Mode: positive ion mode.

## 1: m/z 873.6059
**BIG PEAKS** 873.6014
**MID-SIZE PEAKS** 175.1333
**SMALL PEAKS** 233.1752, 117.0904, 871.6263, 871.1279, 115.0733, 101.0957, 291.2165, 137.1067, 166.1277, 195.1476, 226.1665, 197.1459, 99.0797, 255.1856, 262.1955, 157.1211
Small ions: 137.1067 C8H13N2+, 101.0957 C6H13O+. Eluted at 526 s.

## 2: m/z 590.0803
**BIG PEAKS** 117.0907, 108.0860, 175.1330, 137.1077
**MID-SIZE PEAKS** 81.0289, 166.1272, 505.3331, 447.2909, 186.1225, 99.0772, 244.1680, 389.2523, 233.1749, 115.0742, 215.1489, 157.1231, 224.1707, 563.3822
Small ions: 137.1077 C8H13N2+, 117.0907 C6H13O2+. Eluted at 526 s.

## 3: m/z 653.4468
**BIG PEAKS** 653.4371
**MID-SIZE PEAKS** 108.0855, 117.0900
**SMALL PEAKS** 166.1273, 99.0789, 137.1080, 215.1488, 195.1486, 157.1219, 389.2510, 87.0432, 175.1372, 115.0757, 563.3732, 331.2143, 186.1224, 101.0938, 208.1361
Small ions: 157.1219 C9H17O2+, 115.0757 C6H11O2+, 87.0432 C4H7O2+. Eluted at 526 s.

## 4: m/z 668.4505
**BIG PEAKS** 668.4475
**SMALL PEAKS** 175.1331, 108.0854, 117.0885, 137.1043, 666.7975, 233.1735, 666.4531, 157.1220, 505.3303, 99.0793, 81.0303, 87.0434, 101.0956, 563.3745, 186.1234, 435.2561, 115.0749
Small ions: 157.1220 C9H17O2+, 87.0434 C4H7O2+. Eluted at 527 s.

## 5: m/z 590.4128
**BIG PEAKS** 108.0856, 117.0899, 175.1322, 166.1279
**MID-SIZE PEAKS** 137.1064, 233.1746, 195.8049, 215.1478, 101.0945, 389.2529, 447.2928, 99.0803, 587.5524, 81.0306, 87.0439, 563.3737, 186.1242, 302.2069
Small ions: 137.1064 C8H13N2+, 99.0803 C6H11O+, 87.0439 C4H7O2+. Eluted at 527 s.

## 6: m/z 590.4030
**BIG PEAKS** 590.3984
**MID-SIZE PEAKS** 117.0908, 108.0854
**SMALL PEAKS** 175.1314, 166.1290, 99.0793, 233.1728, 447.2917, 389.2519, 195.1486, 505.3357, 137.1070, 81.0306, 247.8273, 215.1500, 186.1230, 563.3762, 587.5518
Small ions: 137.1070 C8H13N2+, 117.0908 C6H13O2+. Eluted at 528 s.

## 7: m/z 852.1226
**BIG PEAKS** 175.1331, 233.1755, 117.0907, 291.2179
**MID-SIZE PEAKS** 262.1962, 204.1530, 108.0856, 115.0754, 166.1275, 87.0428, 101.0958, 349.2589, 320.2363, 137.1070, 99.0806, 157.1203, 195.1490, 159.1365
Small ions: 137.1070 C8H13N2+, 117.0907 C6H13O2+, 115.0754 C6H11O2+, 101.0958 C6H13O+, 99.0806 C6H11O+. Eluted at 529 s.

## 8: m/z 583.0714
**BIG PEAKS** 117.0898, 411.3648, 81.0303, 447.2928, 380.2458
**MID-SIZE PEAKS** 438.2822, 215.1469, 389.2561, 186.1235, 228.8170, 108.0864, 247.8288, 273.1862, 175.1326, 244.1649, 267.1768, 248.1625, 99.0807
Small ions: 99.0807 C6H11O+. Eluted at 530 s.

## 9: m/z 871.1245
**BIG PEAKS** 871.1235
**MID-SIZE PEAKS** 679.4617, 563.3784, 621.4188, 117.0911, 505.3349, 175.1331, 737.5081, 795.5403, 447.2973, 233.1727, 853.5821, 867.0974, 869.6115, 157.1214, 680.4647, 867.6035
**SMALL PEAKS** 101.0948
Small ions: 117.0911 C6H13O2+. Eluted at 530 s.

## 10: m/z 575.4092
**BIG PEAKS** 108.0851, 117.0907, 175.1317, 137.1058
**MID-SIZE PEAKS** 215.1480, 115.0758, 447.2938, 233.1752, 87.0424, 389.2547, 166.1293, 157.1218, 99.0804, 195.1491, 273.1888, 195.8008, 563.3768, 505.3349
Small ions: 157.1218 C9H17O2+, 117.0907 C6H13O2+, 115.0758 C6H11O2+, 99.0804 C6H11O+. Eluted at 531 s.

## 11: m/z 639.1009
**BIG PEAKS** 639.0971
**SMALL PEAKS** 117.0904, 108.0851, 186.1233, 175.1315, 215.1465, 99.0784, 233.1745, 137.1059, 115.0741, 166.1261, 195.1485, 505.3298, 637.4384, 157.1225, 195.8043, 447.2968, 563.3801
Small ions: 157.1225 C9H17O2+. Eluted at 532 s.

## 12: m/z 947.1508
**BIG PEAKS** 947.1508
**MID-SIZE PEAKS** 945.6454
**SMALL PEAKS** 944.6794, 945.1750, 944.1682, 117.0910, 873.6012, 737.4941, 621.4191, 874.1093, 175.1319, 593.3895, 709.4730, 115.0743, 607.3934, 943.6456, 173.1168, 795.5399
Small ions: 173.1168 C9H17O3+, 117.0910 C6H13O2+. Eluted at 532 s.

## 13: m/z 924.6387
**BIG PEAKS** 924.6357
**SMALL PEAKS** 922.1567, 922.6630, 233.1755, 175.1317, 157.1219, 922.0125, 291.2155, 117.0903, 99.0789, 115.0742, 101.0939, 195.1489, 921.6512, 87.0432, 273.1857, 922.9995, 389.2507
Small ions: 157.1219 C9H17O2+, 87.0432 C4H7O2+. Eluted at 534 s.

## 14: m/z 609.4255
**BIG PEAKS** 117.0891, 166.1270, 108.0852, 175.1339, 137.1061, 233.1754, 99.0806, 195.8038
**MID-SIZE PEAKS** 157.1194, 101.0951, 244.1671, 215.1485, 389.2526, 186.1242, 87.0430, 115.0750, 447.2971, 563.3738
Small ions: 115.0750 C6H11O2+, 99.0806 C6H11O+. Eluted at 536 s.

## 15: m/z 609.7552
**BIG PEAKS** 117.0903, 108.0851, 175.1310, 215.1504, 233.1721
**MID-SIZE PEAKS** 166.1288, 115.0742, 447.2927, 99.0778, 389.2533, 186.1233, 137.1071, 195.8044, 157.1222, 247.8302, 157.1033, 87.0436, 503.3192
Small ions: 157.1222 C9H17O2+, 137.1071 C8H13N2+, 87.0436 C4H7O2+. Eluted at 537 s.

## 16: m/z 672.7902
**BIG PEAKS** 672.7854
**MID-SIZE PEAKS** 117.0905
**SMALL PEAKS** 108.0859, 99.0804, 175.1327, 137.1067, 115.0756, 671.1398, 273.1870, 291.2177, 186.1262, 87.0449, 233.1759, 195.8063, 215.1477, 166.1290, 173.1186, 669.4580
Small ions: 137.1067 C8H13N2+, 115.0756 C6H11O2+, 99.0804 C6H11O+. Eluted at 538 s.

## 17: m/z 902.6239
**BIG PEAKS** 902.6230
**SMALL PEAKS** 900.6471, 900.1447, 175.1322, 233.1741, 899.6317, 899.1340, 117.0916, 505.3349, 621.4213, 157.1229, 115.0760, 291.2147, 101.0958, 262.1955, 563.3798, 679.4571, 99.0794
Small ions: 101.0958 C6H13O+. Eluted at 539 s.

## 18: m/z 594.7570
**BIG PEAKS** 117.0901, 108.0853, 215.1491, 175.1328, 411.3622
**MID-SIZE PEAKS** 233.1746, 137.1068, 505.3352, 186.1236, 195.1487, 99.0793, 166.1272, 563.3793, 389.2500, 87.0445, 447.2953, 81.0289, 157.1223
Small ions: 157.1223 C9H17O2+, 137.1068 C8H13N2+, 87.0445 C4H7O2+. Eluted at 540 s.

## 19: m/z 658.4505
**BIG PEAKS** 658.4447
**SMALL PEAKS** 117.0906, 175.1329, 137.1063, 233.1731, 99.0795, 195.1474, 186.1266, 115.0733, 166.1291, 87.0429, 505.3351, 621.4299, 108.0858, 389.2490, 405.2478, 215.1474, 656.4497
Small ions: 117.0906 C6H13O2+. Eluted at 540 s.

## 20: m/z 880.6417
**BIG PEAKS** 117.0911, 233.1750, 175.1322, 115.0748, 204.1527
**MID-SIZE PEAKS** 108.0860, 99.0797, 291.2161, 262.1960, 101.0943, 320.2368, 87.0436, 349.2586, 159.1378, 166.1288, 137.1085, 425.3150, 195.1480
Small ions: 159.1378 C9H19O2+, 117.0911 C6H13O2+, 87.0436 C4H7O2+. Eluted at 541 s.

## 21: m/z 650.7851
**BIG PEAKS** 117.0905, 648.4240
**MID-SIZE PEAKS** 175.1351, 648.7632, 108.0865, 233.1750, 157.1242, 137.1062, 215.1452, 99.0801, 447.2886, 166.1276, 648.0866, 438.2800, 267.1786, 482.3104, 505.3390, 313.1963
Small ions: 99.0801 C6H11O+. Eluted at 542 s.

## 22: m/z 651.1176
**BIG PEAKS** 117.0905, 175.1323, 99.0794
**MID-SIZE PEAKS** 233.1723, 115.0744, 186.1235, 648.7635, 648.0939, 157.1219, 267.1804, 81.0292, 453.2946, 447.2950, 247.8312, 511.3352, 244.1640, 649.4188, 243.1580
Small ions: 157.1219 C9H17O2+. Eluted at 543 s.

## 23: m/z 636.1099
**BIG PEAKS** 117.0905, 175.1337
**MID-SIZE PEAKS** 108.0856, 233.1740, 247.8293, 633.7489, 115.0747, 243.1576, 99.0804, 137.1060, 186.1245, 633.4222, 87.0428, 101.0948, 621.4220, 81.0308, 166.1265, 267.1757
Small ions: 99.0804 C6H11O+. Eluted at 544 s.

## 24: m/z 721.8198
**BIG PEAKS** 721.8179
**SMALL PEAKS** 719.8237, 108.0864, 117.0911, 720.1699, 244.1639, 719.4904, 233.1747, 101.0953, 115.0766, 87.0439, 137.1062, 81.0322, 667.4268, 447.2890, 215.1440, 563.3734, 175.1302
Small ions: 117.0911 C6H13O2+, 87.0439 C4H7O2+. Eluted at 544 s.

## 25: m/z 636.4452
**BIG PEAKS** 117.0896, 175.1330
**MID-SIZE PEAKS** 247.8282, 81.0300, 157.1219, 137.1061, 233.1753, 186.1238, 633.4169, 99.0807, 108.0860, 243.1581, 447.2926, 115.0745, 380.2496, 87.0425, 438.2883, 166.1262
Small ions: 157.1219 C9H17O2+, 99.0807 C6H11O+. Eluted at 545 s.
